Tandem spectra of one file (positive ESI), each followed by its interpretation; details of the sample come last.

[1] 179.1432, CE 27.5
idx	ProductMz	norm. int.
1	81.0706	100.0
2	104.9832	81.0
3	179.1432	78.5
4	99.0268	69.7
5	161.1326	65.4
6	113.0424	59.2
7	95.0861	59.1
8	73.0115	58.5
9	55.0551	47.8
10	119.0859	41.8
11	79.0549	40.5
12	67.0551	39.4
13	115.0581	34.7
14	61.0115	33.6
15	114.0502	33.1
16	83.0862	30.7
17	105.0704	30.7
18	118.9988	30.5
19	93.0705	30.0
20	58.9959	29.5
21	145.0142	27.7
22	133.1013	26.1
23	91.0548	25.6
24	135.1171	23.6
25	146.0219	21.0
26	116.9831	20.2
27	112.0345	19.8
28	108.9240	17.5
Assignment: Ion formula probably C12H19O+. The call may need more than this one scan.
Peak assignments: 179.1432 = C12H19O+ (precursor); 161.1326 = C12H17+ loss of H2O; 135.1171 = C10H15+ loss of C2H4O; 133.1013 = C10H13+ loss of C2H6O; 119.0859 = C9H11+ loss of C3H8O; 105.0704 = C8H9+ loss of C4H10O; 95.0861 = C7H11+ loss of C5H8O; 93.0705 = C7H9+ loss of C5H10O; 91.0548 = C7H7+ loss of C5H12O; 83.0862 = C6H11+ loss of C6H8O; 81.0706 = C6H9+ loss of C6H10O; 79.0549 = C6H7+ loss of C6H12O; 67.0551 = C5H7+ loss of C7H12O; 55.0551 = C4H7+ loss of C8H12O

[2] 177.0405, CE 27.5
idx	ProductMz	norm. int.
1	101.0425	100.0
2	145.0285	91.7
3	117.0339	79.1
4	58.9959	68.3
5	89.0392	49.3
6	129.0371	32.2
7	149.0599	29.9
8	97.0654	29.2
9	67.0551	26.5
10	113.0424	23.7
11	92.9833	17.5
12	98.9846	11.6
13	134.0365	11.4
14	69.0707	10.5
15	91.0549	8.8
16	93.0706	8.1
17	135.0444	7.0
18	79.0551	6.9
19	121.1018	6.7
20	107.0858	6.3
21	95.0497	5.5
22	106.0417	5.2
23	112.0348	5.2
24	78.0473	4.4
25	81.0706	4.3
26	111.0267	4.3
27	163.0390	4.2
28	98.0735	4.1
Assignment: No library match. No formula scored well. Precursor loses CH4S to 129.0371.

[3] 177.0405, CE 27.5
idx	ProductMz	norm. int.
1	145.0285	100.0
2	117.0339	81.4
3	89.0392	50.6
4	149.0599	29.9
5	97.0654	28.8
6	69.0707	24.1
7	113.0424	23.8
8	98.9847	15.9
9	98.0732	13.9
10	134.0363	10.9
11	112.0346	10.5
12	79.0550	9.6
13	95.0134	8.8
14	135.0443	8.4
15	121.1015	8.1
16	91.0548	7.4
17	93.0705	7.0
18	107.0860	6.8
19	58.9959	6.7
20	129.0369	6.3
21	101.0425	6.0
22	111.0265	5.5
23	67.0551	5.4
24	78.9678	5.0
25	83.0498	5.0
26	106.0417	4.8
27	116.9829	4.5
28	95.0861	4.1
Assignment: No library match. No formula scored well.

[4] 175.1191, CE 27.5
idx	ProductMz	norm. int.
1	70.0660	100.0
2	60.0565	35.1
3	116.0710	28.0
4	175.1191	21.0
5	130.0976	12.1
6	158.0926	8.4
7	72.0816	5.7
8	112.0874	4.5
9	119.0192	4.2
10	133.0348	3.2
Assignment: Tentatively Arginine, NC(N)=NCCCC(N)C(=O)O (C6H14N4O2, [M+H]+). Likely class: Carboxylic acids and derivatives.
Structure candidates for C6H14N4O2 [M+H]+, most likely first: Arginine, NC(N)=NCCCC(N)C(=O)O, p=0.69; other, p=0.31
Peak assignments: 175.1191 = C6H15N4O2+ (precursor); 158.0926 = C6H12N3O2+ loss of NH3; 130.0976 = C5H12N3O+ loss of CH3NO; 116.0710 = C5H10NO2+ loss of CH5N3; 112.0874 = C5H10N3+ loss of CH5NO2; 72.0816 = C4H10N+ loss of C2H5N3O2; 70.0660 = C4H8N+ loss of C2H7N3O2

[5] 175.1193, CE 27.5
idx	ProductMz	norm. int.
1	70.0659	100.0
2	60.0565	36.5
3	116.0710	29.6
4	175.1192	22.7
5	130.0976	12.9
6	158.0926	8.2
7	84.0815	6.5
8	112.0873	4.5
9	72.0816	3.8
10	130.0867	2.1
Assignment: Tentatively Arginine, NC(N)=NCCCC(N)C(=O)O (C6H14N4O2, [M+H]+). Likely class: Carboxylic acids and derivatives.
Structure candidates for C6H14N4O2 [M+H]+, most likely first: Arginine, NC(N)=NCCCC(N)C(=O)O, p=0.69; other, p=0.31
Peak assignments: 175.1192 = C6H15N4O2+ (precursor); 158.0926 = C6H12N3O2+ loss of NH3; 130.0976 = C5H12N3O+ loss of CH3NO; 116.0710 = C5H10NO2+ loss of CH5N3; 112.0873 = C5H10N3+ loss of CH5NO2; 84.0815 = C5H10N+ loss of CH5N3O2; 70.0659 = C4H8N+ loss of C2H7N3O2

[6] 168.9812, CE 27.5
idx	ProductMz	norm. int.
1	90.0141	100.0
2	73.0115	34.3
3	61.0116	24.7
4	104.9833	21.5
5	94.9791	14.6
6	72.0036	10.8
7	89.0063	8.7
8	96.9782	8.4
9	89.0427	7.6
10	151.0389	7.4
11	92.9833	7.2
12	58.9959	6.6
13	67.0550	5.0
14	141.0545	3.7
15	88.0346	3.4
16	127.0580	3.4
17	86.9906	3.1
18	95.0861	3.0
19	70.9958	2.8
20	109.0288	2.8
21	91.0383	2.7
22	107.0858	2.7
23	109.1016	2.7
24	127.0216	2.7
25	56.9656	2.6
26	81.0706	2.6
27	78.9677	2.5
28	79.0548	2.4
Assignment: Ion formula probably C4H9OS3+.
Peak assignments: 104.9833 = C3H5S2+ loss of CH4OS; 96.9782 = CH5OS2+ loss of C3H4S; 92.9833 = C2H5S2+ loss of C2H4OS; 89.0427 = C4H9S+ loss of OS2; 89.0063 = C3H5OS+ loss of CH4S2; 73.0115 = C3H5S+ loss of CH4OS2; 61.0116 = C2H5S+ loss of C2H4OS2; 58.9959 = C2H3S+ loss of C2H6OS2

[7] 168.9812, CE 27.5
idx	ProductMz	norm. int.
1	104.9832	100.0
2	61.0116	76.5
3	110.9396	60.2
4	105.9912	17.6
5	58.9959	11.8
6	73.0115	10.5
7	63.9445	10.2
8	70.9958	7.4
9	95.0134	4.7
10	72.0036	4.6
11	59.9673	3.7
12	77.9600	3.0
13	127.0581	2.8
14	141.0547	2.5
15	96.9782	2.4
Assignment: C4H9OS3+; most likely C4H8OS3 as [M+H]+. No structure assigned.
Structure candidates for C4H8OS3 [M+H]+, most likely first: CC=CSS[S+](C)[O-] (in silico), p=0.13; other, p=0.87
Peak assignments: 110.9396 = CH3S3+ loss of C3H6O; 104.9832 = C3H5S2+ loss of CH4OS; 73.0115 = C3H5S+ loss of CH4OS2; 70.9958 = C3H3S+ loss of CH6OS2; 61.0116 = C2H5S+ loss of C2H4OS2; 58.9959 = C2H3S+ loss of C2H6OS2

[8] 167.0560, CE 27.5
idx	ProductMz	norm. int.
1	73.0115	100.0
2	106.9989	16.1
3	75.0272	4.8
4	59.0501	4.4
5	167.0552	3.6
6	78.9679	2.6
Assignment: C6H15OS2+; most likely C6H14OS2 as [M+H]+. No structure assigned.
Structure candidates for C6H14OS2 [M+H]+, most likely first: S-propyl propanethiosulfinate, CCCS[S+]([O-])CCC, p=0.14; CCCSSCC(C)O (in silico), p=0.08; other, p=0.78
Peak assignments: 167.0552 = C6H15OS2+ (precursor); 106.9989 = C3H7S2+ loss of C3H8O; 75.0272 = C3H7S+ loss of C3H8OS; 73.0115 = C3H5S+ loss of C3H10OS; 59.0501 = C3H7O+ loss of C3H8S2

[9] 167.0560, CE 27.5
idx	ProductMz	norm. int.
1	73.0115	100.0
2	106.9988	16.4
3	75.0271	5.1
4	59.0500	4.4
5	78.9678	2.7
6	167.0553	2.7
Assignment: C6H15OS2+; most likely C6H14OS2 as [M+H]+. No structure assigned.
Structure candidates for C6H14OS2 [M+H]+, most likely first: S-propyl propanethiosulfinate, CCCS[S+]([O-])CCC, p=0.14; CCCSSCC(C)O (in silico), p=0.08; other, p=0.78
Peak assignments: 167.0553 = C6H15OS2+ (precursor); 106.9988 = C3H7S2+ loss of C3H8O; 75.0271 = C3H7S+ loss of C3H8OS; 73.0115 = C3H5S+ loss of C3H10OS; 59.0500 = C3H7O+ loss of C3H8S2

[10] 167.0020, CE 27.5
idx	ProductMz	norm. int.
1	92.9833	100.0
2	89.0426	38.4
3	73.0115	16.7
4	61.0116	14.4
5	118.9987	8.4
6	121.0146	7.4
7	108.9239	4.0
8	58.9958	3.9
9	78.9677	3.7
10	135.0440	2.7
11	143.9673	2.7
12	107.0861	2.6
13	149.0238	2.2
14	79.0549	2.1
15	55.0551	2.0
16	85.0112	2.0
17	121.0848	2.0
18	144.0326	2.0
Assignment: C5H11S3+; most likely C5H10S3 as [M+H]+. No structure assigned.
Structure candidates for C5H10S3 [M+H]+, most likely first: 3-(methylsulfanylmethyldisulfanyl)prop-1-ene, C=CCSSCSC, p=0.17; other, p=0.83
Peak assignments: 121.0146 = C4H9S2+ loss of CH2S; 118.9987 = C4H7S2+ loss of CH4S; 108.9239 = CHS3+ loss of C4H10; 92.9833 = C2H5S2+ loss of C3H6S; 89.0426 = C4H9S+ loss of CH2S2; 73.0115 = C3H5S+ loss of C2H6S2; 61.0116 = C2H5S+ loss of C3H6S2

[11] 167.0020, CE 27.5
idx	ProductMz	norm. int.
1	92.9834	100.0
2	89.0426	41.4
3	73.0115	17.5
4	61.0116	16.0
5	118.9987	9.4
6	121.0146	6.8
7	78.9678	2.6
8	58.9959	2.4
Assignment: C5H11S3+; most likely C5H10S3 as [M+H]+. No structure assigned.
Structure candidates for C5H10S3 [M+H]+, most likely first: 3-(methylsulfanylmethyldisulfanyl)prop-1-ene, C=CCSSCSC, p=0.17; other, p=0.83
Peak assignments: 121.0146 = C4H9S2+ loss of CH2S; 118.9987 = C4H7S2+ loss of CH4S; 92.9834 = C2H5S2+ loss of C3H6S; 89.0426 = C4H9S+ loss of CH2S2; 73.0115 = C3H5S+ loss of C2H6S2; 61.0116 = C2H5S+ loss of C3H6S2

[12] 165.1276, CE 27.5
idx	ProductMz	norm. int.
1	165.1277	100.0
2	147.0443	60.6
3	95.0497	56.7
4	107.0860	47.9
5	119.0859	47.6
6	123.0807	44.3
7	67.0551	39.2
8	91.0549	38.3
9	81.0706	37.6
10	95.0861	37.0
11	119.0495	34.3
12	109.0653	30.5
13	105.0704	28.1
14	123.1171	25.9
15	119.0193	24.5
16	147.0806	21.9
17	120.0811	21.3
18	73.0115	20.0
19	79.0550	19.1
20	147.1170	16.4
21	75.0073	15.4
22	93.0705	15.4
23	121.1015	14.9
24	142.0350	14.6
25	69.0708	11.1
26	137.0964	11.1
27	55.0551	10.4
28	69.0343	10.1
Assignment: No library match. No formula scored well. Precursor loses C2H2O to 123.1171, C3H6 to 123.0807, C2H6O to 119.0859, C4H8 to 109.0653. By mass alone: 147.1170 C11H15+, 137.0964 C9H13O+, 123.1171 C9H15+, 123.0807 C8H11O+, 121.1015 C9H13+, 120.0811 C8H10N+, 119.0859 C9H11+, 109.0653 C7H9O+, 107.0860 C8H11+, 105.0704 C8H9+, 95.0861 C7H11+, 95.0497 C6H7O+, 93.0705 C7H9+. Often a marker: 120.0811 (phenylalanine immonium); isomers are possible.

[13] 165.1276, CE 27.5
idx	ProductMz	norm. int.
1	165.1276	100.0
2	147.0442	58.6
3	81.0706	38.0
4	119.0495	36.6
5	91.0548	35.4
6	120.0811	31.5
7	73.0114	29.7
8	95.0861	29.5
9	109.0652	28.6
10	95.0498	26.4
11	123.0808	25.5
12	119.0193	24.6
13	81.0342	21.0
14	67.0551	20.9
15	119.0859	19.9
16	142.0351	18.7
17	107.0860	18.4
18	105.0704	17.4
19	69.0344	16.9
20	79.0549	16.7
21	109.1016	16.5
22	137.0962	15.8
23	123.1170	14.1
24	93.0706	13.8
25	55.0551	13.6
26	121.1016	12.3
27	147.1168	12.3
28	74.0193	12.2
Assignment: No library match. No formula scored well. Precursor loses C2H4 to 137.0962, C3H6 to 123.0808, C2H6O to 119.0859, C4H8 to 109.0652. By mass alone: 147.1168 C11H15+, 137.0962 C9H13O+, 123.1170 C9H15+, 123.0808 C8H11O+, 121.1016 C9H13+, 120.0811 C8H10N+, 119.0859 C9H11+, 109.1016 C8H13+, 109.0652 C7H9O+, 107.0860 C8H11+, 105.0704 C8H9+, 95.0861 C7H11+, 95.0498 C6H7O+, 91.0548 C7H7+. Often a marker: 120.0811 (phenylalanine immonium), 91.0548 (benzyl or tropylium); isomers are possible.

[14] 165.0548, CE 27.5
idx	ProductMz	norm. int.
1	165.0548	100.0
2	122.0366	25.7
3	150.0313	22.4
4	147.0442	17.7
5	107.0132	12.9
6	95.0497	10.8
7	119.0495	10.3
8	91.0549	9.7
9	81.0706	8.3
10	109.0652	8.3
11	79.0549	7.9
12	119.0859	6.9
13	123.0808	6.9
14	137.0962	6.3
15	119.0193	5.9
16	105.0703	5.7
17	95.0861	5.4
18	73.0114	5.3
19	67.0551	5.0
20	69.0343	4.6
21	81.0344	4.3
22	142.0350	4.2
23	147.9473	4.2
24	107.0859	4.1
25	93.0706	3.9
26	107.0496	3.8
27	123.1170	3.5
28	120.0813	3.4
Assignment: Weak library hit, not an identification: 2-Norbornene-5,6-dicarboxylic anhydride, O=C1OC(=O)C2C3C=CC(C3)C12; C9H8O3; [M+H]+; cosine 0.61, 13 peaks. Formula candidates: C9H9O3+, score 0.95. Under C9H9O3+: fragment formulas: 147.0442 C9H7O2+, 119.0495 C8H7O+, 109.0652 C7H9O+, 107.0496 C7H7O+, 95.0497 C6H7O+, 93.0706 C7H9+, 91.0549 C7H7+, 81.0706 C6H9+, 81.0344 C5H5O+, 79.0549 C6H7+, 69.0343 C4H5O+, 67.0551 C5H7+. Precursor loses H2O to 147.0442, CH2O2 to 119.0495, C2H2O3 to 91.0549, C3H2O3 to 79.0549.

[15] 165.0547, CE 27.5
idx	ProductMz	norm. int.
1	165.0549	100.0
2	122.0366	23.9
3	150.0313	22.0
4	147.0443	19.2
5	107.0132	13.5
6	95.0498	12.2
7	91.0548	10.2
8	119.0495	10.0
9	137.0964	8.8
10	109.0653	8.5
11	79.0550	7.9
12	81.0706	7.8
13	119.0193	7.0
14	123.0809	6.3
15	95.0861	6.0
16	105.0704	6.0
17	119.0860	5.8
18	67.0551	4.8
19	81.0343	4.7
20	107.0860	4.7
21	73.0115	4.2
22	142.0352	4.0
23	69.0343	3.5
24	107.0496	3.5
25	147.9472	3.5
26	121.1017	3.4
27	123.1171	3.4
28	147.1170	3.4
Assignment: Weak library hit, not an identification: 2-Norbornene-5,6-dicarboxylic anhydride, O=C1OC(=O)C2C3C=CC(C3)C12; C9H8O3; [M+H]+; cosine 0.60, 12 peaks. Formula candidates: C9H9O3+, score 0.96. Under C9H9O3+: peaks explained: 147.0443 C9H7O2+, 119.0495 C8H7O+, 109.0653 C7H9O+, 107.0496 C7H7O+, 95.0498 C6H7O+, 91.0548 C7H7+, 81.0706 C6H9+, 81.0343 C5H5O+, 79.0550 C6H7+, 69.0343 C4H5O+, 67.0551 C5H7+. Precursor loses H2O to 147.0443, CH2O2 to 119.0495, C2H2O3 to 91.0548, C3H2O3 to 79.0550.

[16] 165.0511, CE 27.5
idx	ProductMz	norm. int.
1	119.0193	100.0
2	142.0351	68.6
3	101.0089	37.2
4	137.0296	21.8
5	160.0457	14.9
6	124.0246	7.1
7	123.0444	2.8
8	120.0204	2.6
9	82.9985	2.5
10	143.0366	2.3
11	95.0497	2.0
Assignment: Probably not a sample metabolite as such: magnesium adduct ion, MgC6H9N2O2+.

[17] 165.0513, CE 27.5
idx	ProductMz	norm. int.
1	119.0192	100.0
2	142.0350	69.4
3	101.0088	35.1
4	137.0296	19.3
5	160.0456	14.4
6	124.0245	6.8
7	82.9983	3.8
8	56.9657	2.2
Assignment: Probably not a sample metabolite as such: magnesium adduct ion, MgC6H9N2O2+.

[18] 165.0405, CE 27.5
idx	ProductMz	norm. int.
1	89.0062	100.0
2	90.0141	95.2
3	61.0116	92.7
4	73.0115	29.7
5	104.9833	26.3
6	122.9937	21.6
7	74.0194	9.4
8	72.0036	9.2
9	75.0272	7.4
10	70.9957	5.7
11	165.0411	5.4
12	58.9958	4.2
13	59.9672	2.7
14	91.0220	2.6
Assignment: Ion formula probably C6H13OS2+.
Peak assignments: 165.0411 = C6H13OS2+ (precursor); 122.9937 = C3H7OS2+ loss of C3H6; 104.9833 = C3H5S2+ loss of C3H8O; 89.0062 = C3H5OS+ loss of C3H8S; 75.0272 = C3H7S+ loss of C3H6OS; 73.0115 = C3H5S+ loss of C3H8OS; 70.9957 = C3H3S+ loss of C3H10OS; 61.0116 = C2H5S+ loss of C4H8OS; 58.9958 = C2H3S+ loss of C4H10OS

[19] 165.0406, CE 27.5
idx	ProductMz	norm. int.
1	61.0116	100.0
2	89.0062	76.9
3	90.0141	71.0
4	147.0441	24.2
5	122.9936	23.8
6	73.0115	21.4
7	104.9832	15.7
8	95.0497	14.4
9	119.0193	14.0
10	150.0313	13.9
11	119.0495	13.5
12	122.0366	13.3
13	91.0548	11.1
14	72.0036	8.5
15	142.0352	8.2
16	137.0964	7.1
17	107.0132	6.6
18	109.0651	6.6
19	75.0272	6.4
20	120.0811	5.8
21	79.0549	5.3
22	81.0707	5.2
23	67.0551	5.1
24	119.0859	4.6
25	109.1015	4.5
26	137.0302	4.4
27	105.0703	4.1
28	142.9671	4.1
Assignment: Ion formula probably C6H13OS2+. The call may need more than this one scan.
Structure candidates for C6H12OS2 [M+H]+, most likely first: Allicin + 2H, CC=CS[S+]([O-])CCC, p=0.19; C=CCS(=S)OCCC, p=0.07; other, p=0.74
Peak assignments: 122.9936 = C3H7OS2+ loss of C3H6; 104.9832 = C3H5S2+ loss of C3H8O; 89.0062 = C3H5OS+ loss of C3H8S; 81.0707 = C6H9+ loss of H4OS2; 79.0549 = C6H7+ loss of H6OS2; 75.0272 = C3H7S+ loss of C3H6OS; 73.0115 = C3H5S+ loss of C3H8OS; 67.0551 = C5H7+ loss of CH6OS2; 61.0116 = C2H5S+ loss of C4H8OS

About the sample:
Study organism: Allium macrostemon
MS platform: Q Exactive
Dataset: Reference metabolome of Allium macrostemon, several tissues, redundant spectra removed
